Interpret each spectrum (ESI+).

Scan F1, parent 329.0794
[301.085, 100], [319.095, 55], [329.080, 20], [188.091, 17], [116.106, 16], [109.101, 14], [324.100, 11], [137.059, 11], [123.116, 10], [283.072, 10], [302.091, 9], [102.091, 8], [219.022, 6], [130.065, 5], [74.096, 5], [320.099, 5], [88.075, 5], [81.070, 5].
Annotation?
Neutral losses: CO to 301.085. By mass alone: 130.065 C9H8N+, 123.116 C9H15+, 116.106 C6H14NO+, 109.101 C8H13+, 102.091 C5H12NO+, 88.075 C4H10NO+, 81.070 C6H9+, 74.096 C4H12N+. Retention 3.1 min.

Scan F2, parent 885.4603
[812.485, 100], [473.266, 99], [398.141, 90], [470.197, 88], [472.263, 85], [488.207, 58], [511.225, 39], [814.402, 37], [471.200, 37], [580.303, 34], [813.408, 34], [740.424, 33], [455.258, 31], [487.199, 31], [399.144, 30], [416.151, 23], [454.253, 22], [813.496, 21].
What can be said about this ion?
Unknown. Retention 10.9 min.

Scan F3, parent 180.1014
[162.091, 100] = C10H12NO+ (H2O lost), [180.101, 55] = C10H14NO2+ (precursor), [112.075, 44] = C6H10NO+ (C4H4O lost), [131.036, 24], [122.030, 23], [138.091, 20] = C8H12NO+ (C2H2O lost), [56.965, 16], [121.064, 15] = C8H9O+ (C2H5NO lost), [137.059, 14] = C8H9O2+ (C2H5N lost), [95.049, 12] = C6H7O+ (C4H7NO lost), [123.044, 12] = C7H7O2+ (C3H7N lost), [69.033, 10] = C4H5O+, [120.044, 8] = C7H6NO+ (C3H8O lost), [120.080, 8] = C8H10N+ (C2H4O2 lost), [145.033, 7], [161.059, 7], [135.080, 7] = C9H11O+ (CH3NO lost), [136.028, 6].
What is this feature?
Ion C10H14NO2+, likely [M+H]+ of C10H13NO2; structure open. Retention 2.6 min.

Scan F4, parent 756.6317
[227.127, 100] = C12H19O4+, [483.367, 64] = C28H51O6+, [125.096, 41] = C8H13O+, [189.112, 39] = C9H17O4+, [97.101, 35] = C7H13+, [57.070, 31] = C4H9+, [551.503, 29] = C35H67O4+, [95.085, 28] = C7H11+, [71.085, 26] = C5H11+, [83.085, 21] = C6H11+, [81.070, 20] = C6H9+, [85.101, 16] = C6H13+, [109.101, 15] = C8H13+, [484.371, 12], [67.054, 10] = C5H7+, [55.054, 10] = C4H7+, [239.237, 9] = C16H31O+, [69.070, 8] = C5H9+.
What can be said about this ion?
Best ion formula, uncertain: C44H86NO8+. Retention 10.7 min.

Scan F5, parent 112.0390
[112.039, 100] = C5H6NO2+ (precursor), [69.033, 46] = C4H5O+ (HNCO lost), [68.049, 11] = C4H6N+ (CO2 lost), [67.054, 9], [70.029, 7] = C3H4NO+ (C2H2O lost), [95.049, 6], [71.049, 4], [84.044, 4] = C4H6NO+ (CO lost), [55.054, 4], [96.008, 4] = C4H2NO2+ (CH4 lost), [96.081, 3], [83.049, 3], [95.013, 3] = C5H3O2+ (NH3 lost), [85.064, 3], [94.028, 2] = C5H4NO+ (H2O lost), [69.070, 2], [95.085, 2], [57.034, 2] = C3H5O+ (C2HNO lost).
Which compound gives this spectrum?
Best ion formula, uncertain: C5H6NO2+. Retention 1.5 min.

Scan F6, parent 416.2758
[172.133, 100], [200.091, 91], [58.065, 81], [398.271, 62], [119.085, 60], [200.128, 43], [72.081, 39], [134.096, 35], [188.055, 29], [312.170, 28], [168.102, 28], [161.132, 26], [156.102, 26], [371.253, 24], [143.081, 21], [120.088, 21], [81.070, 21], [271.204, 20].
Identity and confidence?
Ranked ion formulas (unconfirmed): C18H43NO7P+ (82% of fragment height). Assuming C18H43NO7P+: fragment formulas: 200.128 C10H18NO3+, 200.091 C9H14NO4+, 172.133 C9H18NO2+, 168.102 C9H14NO2+, 161.132 C12H17+, 156.102 C8H14NO2+, 134.096 C9H12N+, 119.085 C9H11+, 81.070 C6H9+, 72.081 C4H10N+, 58.065 C3H8N+. Retention 5.5 min.

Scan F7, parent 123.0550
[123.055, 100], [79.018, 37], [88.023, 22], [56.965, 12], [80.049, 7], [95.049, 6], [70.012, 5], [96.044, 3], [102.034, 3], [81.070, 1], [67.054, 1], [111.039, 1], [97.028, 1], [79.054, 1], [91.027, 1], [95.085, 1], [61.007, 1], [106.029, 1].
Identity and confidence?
Ion C6H7N2O+, likely [M+H]+ of C6H6N2O; structure open. Retention 3.8 min.

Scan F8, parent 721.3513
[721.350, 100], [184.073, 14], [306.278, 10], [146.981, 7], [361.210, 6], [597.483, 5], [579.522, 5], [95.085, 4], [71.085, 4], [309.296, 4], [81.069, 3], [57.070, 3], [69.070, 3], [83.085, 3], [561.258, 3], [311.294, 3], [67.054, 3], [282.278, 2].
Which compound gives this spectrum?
By mass alone: 95.085 C7H11+, 83.085 C6H11+, 81.069 C6H9+, 71.085 C5H11+, 69.070 C5H9+, 67.054 C5H7+, 57.070 C4H9+. Retention 9.3 min.

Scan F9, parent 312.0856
[312.086, 100] = C17H14NO5+ (precursor), [262.049, 45], [177.054, 38] = C10H9O3+, [256.180, 30], [294.075, 21] = C17H12NO4+ (H2O lost), [162.018, 17], [270.075, 14] = C15H12NO4+ (C2H2O lost), [177.088, 13], [293.210, 9], [145.028, 8] = C9H5O2+, [165.139, 6], [151.039, 6] = C8H7O3+, [148.111, 6], [284.175, 5], [81.070, 5], [95.085, 5], [275.199, 4], [263.053, 4].
Annotation?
Best ion formula, uncertain: C17H14NO5+. Retention 4.6 min.

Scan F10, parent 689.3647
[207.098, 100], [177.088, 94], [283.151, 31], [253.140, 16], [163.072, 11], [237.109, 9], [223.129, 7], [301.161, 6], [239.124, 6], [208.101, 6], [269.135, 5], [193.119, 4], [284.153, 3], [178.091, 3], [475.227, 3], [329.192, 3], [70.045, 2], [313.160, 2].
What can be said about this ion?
Ranked ion formulas (unconfirmed): C39H54NaO9+ (89% of fragment height). Retention 5.5 min.

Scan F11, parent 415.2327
[58.065, 100] = C3H8N+, [312.168, 45], [214.107, 40] = C10H16NO4+, [256.180, 21] = C16H22N3+, [132.080, 12] = C9H10N+, [171.149, 11] = C9H19N2O+, [217.097, 10] = C12H13N2O2+, [396.290, 9], [189.101, 9] = C11H13N2O+, [119.085, 8] = C9H11+, [330.181, 7] = C18H24N3O3+ (C4H7NO lost), [161.132, 7] = C12H17+, [238.153, 7], [199.145, 7], [339.869, 7], [170.117, 7] = C9H16NO2+, [302.150, 6], [90.976, 6].
Annotation?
[M+H]+ of C22H30N4O4; a weak lead is Tentoxin, CC(C)CC1NC(=O)C(C)N(C)C(=O)CNC(=O)C(=Cc2ccccc2)N(C)C1=O or something close to it. Likely class: Carboxylic acids and derivatives. Retention 1.6 min.
Candidates for C22H30N4O4 [M+H]+, with the chance of each: Tentoxin, CC(C)CC1NC(=O)C(C)N(C)C(=O)CNC(=O)C(=Cc2ccccc2)N(C)C1=O 0.69; CC(C)CC1NC(=O)C(=Cc2ccccc2)N(C)C(=O)CNC(=O)C(C)N(C)C1=O 0.03; other 0.28

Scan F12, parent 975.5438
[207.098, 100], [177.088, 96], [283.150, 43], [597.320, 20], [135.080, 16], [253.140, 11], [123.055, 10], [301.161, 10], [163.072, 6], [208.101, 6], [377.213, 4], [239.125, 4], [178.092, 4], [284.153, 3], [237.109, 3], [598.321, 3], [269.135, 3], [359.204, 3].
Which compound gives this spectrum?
By mass alone: 135.080 C9H11O+, 123.055 C6H7N2O+. Retention 6.5 min.

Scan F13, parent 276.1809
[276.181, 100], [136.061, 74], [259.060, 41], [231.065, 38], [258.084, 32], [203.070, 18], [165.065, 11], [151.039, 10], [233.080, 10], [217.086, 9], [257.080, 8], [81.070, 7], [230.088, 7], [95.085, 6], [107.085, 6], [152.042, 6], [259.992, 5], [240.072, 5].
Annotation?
Best ion formula, uncertain: C13H26NO5+. A better scan would help confirm this. Retention 3.9 min.

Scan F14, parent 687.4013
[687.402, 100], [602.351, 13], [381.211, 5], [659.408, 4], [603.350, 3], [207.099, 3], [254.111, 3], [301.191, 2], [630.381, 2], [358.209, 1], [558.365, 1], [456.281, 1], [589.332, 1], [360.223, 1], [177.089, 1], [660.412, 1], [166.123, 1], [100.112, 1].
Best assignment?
Neutral losses: CO to 659.408. By mass alone: 100.112 C6H14N+. Retention 5.2 min.

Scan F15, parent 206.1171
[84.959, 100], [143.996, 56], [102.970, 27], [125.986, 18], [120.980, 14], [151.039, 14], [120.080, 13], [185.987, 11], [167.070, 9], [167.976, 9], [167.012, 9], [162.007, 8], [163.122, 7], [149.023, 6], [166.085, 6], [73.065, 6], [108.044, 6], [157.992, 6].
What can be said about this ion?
Best ion formula, uncertain: C12H16NO2+. Much of the strong signal is not assigned to this ion. Retention 3.2 min.

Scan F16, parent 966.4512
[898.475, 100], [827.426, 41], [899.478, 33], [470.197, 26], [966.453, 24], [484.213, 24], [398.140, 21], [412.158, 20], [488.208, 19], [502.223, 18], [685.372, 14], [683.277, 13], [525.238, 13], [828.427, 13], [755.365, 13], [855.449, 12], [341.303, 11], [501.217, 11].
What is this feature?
Unknown. Retention 12.0 min.

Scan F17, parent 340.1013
[261.075, 100] = C14H13O5+ (CH5NO3 lost), [177.054, 100] = C10H9O3+, [305.065, 55] = C15H13O7+ (H2O + NH3 lost), [219.065, 47] = C12H11O4+, [263.054, 32] = C13H11O6+ (C2H7NO2 lost), [217.081, 22], [145.028, 22] = C9H5O2+, [279.117, 21], [249.106, 19], [127.039, 18] = C6H7O3+, [269.044, 17] = C15H9O5+ (H9NO3 lost), [178.058, 17], [243.065, 16] = C14H11O4+ (CH7NO4 lost), [298.272, 13], [99.044, 10] = C5H7O2+, [262.079, 9], [109.028, 8] = C6H5O2+, [69.033, 8] = C4H5O+.
Which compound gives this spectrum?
Ion C15H18NO8+, likely [M+NH4]+ of C15H14O8; structure open. Retention 3.6 min.
Candidates for C15H14O8 [M+NH4]+, with the chance of each: COc1cc(O)c(C(=O)O)c(C2=CC(=O)OC2(C)CC(=O)O)c1 0.29; COc1cc(O)c2c(c1)C1(CC(=O)O)OC(=O)CC1(C)OC2=O 0.16; COc1cc(O)c2c(c1)C(=CC(=O)O)C(C)(CC(=O)O)OC2=O 0.14; COc1cc(O)c2c(c1)C1(CC(=O)OC1(C)CC(=O)O)OC2=O 0.06; other 0.35

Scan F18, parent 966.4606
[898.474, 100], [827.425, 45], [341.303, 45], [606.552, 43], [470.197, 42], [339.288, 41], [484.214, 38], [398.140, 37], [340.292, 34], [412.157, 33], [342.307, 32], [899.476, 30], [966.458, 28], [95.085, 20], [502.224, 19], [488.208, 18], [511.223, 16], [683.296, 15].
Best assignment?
By mass alone: 95.085 C7H11+. Retention 11.1 min.

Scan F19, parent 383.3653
[224.164, 100], [383.367, 59] = C28H47+ (precursor), [116.107, 50], [182.117, 41], [147.116, 37] = C11H15+, [123.117, 37] = C9H15+, [109.101, 35] = C8H13+, [81.070, 33] = C6H9+, [95.085, 31] = C7H11+, [161.132, 30] = C12H17+, [311.293, 25], [368.352, 23], [135.117, 23] = C10H15+, [316.211, 19], [57.070, 17] = C4H9+, [203.179, 15] = C15H23+, [149.132, 14] = C11H17+, [97.101, 14] = C7H13+.
Identity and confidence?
Best ion formula, uncertain: C28H47+. A better scan would help confirm this. Retention 8.9 min.

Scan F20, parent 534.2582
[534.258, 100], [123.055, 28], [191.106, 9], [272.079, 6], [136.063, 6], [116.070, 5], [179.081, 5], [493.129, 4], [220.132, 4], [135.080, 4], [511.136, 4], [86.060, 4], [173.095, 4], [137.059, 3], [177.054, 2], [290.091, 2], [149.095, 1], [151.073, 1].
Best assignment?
By mass alone: 135.080 C9H11O+, 123.055 C6H7N2O+, 116.070 C5H10NO2+, 86.060 C4H8NO+. Ranked ion formulas (unconfirmed): C30H36N3O6+ (82% of fragment height). Retention 4.3 min.

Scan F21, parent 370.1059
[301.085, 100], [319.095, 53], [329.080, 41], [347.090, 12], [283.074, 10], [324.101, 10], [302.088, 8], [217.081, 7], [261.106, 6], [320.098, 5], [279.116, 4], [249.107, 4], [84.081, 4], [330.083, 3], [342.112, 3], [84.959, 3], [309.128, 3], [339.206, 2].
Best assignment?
Ranked ion formulas (unconfirmed): C15H20N3O6S+ (83% of fragment height); C23H16NO4+ (63% of fragment height). Top candidate: [M+H]+ of C15H19N3O6S. Assuming C15H20N3O6S+: assigned ions: 329.080 C13H17N2O6S+, 324.101 C14H18N3O4S+, 301.085 C12H17N2O5S+, 283.074 C12H15N2O4S+, 279.116 C14H19N2O2S+, 261.106 C10H17N2O6+, 249.107 C9H17N2O6+, 217.081 C8H13N2O5+, 84.081 C5H10N+. Retention 3.1 min.

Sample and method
MS platform: Q Exactive
Study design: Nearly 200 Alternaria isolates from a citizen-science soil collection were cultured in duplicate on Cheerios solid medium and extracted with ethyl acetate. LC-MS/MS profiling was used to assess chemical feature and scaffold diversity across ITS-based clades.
Extract: ethyl acetate
Run type: medium control
Time: 3 weeks
Material: fungal culture extract
Method: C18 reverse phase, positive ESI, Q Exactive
Project: Chemical and Genetic Fungal Diversity
Keywords: LCMS, ALTERNARIA
MassIVE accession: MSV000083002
